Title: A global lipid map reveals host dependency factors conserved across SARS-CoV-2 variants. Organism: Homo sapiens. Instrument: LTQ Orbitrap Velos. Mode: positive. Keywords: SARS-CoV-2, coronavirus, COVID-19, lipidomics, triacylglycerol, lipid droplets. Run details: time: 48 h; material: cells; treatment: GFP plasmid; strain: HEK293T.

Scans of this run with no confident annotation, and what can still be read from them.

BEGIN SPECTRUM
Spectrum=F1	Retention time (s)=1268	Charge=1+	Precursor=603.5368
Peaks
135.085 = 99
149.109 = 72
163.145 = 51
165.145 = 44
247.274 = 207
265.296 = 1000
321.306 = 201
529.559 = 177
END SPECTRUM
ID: Ion formula probably C39H71O4+. This scan alone may not settle the call. Much of the strong signal is not assigned to this ion.

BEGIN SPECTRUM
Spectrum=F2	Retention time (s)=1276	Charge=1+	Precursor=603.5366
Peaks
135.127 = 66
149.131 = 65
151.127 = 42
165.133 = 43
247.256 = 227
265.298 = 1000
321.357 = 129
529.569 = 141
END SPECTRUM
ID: Ion formula probably C39H71O4+. Much of the strong signal is not assigned to this ion.

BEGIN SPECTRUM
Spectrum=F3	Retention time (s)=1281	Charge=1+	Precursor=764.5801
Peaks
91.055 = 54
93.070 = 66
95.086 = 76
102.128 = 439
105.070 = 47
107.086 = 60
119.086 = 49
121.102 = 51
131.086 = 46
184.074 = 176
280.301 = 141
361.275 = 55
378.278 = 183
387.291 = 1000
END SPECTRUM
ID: Fragments with one fitting formula: 121.102 C9H13+, 107.086 C8H11+, 102.128 C6H16N+, 95.086 C7H11+, 93.070 C7H9+, 91.055 C7H7+.

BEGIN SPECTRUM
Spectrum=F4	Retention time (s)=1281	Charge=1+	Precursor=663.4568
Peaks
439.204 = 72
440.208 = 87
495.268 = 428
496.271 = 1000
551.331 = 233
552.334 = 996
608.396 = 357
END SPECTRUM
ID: Likely Tris(2,4-di-tert-butylphenyl)phosphate, CC(C)(C)c1ccc(OP(=O)(Oc2ccc(C(C)(C)C)cc2C(C)(C)C)Oc2ccc(C(C)(C)C)cc2C(C)(C)C)c(C(C)(C)C)c1 (C42H63O4P, [M+H]+).

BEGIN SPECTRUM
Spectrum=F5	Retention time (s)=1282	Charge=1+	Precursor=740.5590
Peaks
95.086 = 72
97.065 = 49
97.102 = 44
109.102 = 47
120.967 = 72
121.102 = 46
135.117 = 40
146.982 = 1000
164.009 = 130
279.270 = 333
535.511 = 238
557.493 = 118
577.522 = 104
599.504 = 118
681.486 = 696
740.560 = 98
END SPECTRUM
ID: C40H80NNaO7P+; most likely C40H80NO7P as [M+Na]+. No structure assigned. Likely class: Glycerophospholipids. Confidence 0.88.
Annotated peaks: 95.086 C7H11+; 97.065 C6H9O+; 97.102 C7H13+; 109.102 C8H13+; 121.102 C9H13+; 135.117 C10H15+; 146.982 C2H5NaO4P+; 164.009 C2H8NNaO4P+; 279.270 C19H35O+; 535.511 C35H67O3+; 557.493 C35H66NaO3+; 577.522 C37H69O4+; 681.486 C37H71NaO7P+ (C3H9N lost); 740.560 C40H80NNaO7P+ (precursor)

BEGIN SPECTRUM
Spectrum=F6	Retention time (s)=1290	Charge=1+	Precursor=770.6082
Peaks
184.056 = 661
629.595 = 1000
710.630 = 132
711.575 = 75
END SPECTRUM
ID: Ion formula probably C44H85NO7P+. This scan alone may not settle the call.

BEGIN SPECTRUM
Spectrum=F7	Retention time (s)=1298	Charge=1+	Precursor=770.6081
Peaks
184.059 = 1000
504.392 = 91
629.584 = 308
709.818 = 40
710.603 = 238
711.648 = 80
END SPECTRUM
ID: Composition C44H85NO7P+; not identified further. This scan alone may not settle the call.

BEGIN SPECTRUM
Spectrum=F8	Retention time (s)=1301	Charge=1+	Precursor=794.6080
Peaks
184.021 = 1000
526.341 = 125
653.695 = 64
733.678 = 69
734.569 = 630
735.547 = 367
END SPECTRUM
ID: Ion formula probably C46H85NO7P+. This scan alone may not settle the call. Much of the strong signal is not assigned to this ion.
